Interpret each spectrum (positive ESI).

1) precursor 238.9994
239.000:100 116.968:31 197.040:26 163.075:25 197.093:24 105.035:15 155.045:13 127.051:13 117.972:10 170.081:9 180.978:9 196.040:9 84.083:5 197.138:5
No confident match or formula. Retention time: 12.7 min.

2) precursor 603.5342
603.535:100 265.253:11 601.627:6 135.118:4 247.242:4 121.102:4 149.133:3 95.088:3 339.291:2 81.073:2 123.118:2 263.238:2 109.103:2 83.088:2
Best ion formula, uncertain: C39H71O4+. Likely class: Glycerolipids. Retention time: 10.6 min.
Peak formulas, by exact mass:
603.535 = C39H71O4+ (precursor)
339.291 = C21H39O3+
265.253 = C18H33O+
263.238 = C18H31O+
247.242 = C18H31+
149.133 = C11H17+
135.118 = C10H15+
123.118 = C9H15+
121.102 = C9H13+

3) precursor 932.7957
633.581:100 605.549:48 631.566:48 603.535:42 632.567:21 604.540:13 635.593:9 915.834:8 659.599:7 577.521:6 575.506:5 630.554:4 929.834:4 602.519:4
Best ion formula, uncertain: C57H106NO8+. Retention time: 12.7 min.
Peak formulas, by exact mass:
659.599 = C43H79O4+
633.581 = C41H77O4+
631.566 = C41H75O4+
605.549 = C39H73O4+
603.535 = C39H71O4+
577.521 = C37H69O4+
575.506 = C37H67O4+

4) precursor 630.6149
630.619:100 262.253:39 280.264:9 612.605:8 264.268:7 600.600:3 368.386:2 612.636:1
Tentatively the lipid Cer 42:2;O2 (C42H81NO3, [M+H-H2O]+). Retention time: 10.2 min.
Peak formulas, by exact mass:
630.619 = C42H80NO2+ (precursor)
612.605 = C42H78NO+ loss of H2O
280.264 = C18H34NO+
264.268 = C18H34N+
262.253 = C18H32N+

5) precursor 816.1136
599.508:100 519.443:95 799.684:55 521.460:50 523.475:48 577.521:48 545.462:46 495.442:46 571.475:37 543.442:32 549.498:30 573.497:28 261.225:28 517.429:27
No annotation. Retention time: 9.8 min.

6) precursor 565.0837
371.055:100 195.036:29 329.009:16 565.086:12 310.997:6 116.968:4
Ranked ion formulas (unconfirmed): C16H27N2O16P2+ (score 0.13, explains 74%). Retention time: 14.0 min.

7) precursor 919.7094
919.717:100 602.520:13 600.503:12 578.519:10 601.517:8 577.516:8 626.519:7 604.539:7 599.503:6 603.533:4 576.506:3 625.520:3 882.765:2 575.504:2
Best ion formula, uncertain: C57H100KO6+. Retention time: 10.2 min.
Peak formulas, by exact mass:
919.717 = C57H100KO6+ (precursor)
626.519 = C43H71K+•
604.539 = C41H73K+•
602.520 = C41H71K+•
601.517 = C39H69O4+
600.503 = C41H69K+•
599.503 = C39H67O4+
578.519 = C39H71K+•
577.516 = C39H70K+
576.506 = C39H69K+•
575.504 = C37H67O4+

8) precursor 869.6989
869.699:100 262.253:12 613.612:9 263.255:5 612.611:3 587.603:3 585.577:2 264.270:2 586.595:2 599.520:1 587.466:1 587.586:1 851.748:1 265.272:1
The ion is C53H98KO6+. Another ion of the same compound would help confirm this. Retention time: 10.3 min.

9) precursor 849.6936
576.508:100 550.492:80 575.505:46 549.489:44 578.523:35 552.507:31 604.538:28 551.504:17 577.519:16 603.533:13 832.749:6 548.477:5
Best ion formula, uncertain: C53H94NaO6+. Retention time: 11.8 min.

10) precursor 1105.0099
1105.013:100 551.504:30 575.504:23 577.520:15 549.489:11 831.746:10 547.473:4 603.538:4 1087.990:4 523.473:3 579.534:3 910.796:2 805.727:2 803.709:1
The ion is C69H134NO8+. Retention time: 11.2 min.

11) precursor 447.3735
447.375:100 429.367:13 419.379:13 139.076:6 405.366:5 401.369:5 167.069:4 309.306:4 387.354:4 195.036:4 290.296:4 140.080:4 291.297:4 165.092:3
Best ion formula, uncertain: C29H49O3+. The selected precursor is its M+2 isotope peak. Retention time: 10.9 min.

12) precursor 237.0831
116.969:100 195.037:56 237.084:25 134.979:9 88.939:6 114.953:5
Likely calcium adduct ion: CaC8H21O3S+. Retention time: 10.9 min.

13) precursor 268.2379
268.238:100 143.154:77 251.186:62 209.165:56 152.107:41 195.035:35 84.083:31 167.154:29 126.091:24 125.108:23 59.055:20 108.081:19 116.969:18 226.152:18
Neutral losses: C3H9N to 209.165. Low-mass fragments fit 167.154 C10H19N2+, 143.154 C8H19N2+, 125.108 C7H13N2+, 108.081 C7H10N+. Retention time: 13.9 min.

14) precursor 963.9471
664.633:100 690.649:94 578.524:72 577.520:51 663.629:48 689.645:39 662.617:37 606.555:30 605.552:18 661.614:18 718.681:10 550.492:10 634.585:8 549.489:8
Best ion formula, uncertain: C61H123N2O5+. Another ion of the same compound would help confirm this. Retention time: 11.5 min.

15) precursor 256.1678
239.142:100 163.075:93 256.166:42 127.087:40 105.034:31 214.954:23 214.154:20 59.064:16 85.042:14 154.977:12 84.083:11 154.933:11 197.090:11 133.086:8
Best ion formula, uncertain: C12H22N3O3+. Retention time: 13.8 min.

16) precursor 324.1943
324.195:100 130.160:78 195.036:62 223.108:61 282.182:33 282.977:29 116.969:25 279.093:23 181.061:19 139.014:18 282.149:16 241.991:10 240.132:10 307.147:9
Neutral losses: C3H6 to 282.149. Low-mass fragments fit 130.160 C8H20N+. Retention time: 13.3 min.

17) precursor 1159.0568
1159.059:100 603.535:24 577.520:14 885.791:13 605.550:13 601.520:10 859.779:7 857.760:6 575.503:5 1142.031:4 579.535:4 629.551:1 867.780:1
The ion is C73H140NO8+. Retention time: 11.4 min.

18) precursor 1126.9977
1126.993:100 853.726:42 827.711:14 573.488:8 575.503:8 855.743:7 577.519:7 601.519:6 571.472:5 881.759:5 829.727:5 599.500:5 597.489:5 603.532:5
Best ion formula, uncertain: C71H132NO8+. Retention time: 11.0 min.
Peak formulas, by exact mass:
1126.993 = C71H132NO8+ (precursor)
881.759 = C57H101O6+
855.743 = C55H99O6+
853.726 = C55H97O6+
829.727 = C53H97O6+
827.711 = C53H95O6+

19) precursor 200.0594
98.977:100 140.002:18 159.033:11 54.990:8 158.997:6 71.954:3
Likely calcium adduct ion: CaC7H14NO3+. Retention time: 13.1 min.

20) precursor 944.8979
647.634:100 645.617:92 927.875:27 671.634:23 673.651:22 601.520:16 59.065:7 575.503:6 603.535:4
Best ion formula, uncertain: C61H118NO5+. Retention time: 11.4 min.
Peak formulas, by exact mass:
927.875 = C61H115O5+ loss of NH3
673.651 = C45H85O3+
671.634 = C45H83O3+
647.634 = C43H83O3+
645.617 = C43H81O3+
603.535 = C39H71O4+
575.503 = C37H67O4+

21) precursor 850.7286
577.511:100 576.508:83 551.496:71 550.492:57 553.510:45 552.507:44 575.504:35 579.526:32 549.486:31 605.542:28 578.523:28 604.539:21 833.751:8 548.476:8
Best ion formula, uncertain: C55H96NO5+. Retention time: 10.3 min.
Peak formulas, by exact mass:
605.542 = C38H71NO4+•
577.511 = C36H67NO4+•
575.504 = C37H67O4+
549.486 = C35H65O4+

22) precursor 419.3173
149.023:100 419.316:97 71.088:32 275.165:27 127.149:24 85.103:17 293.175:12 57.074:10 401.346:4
[M+H]+ of C26H42O4; probably Diisononyl phthalate, CC(C)CCCCCCOC(=O)c1ccccc1C(=O)OCCCCCCC(C)C or a near isomer. Retention time: 11.1 min.
Peak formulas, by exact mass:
419.316 = C26H43O4+ (precursor)
293.175 = C17H25O4+
275.165 = C17H23O3+
149.023 = C8H5O3+
127.149 = C9H19+
Structure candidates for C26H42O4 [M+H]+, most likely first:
0.38 Diisononyl phthalate, CC(C)CCCCCCOC(=O)c1ccccc1C(=O)OCCCCCCC(C)C
0.08 Bis(3,5,5-trimethylhexyl) phthalate, CC(CCOC(=O)c1ccccc1C(=O)OCCC(C)CC(C)(C)C)CC(C)(C)C
0.54 not listed

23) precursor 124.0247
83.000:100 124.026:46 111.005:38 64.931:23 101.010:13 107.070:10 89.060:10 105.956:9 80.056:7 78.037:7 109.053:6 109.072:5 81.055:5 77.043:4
Not annotated. Retention time: 13.3 min.

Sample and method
Source: Homo sapiens
Study design: Lipidomics of subcutaneous white adipose tissue biopsies from patients carrying different hormone-sensitive lipase (HSL) variants. The design compares wild type, heterozygous and knockout HSL carriers.
Sample metadata: method: QTOF positive mode; material: white subcutaneous adipose tissue
Title: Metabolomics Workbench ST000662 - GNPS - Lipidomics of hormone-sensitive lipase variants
Tags: Metabolomics Workbench, ST000662, MS analysis
Repository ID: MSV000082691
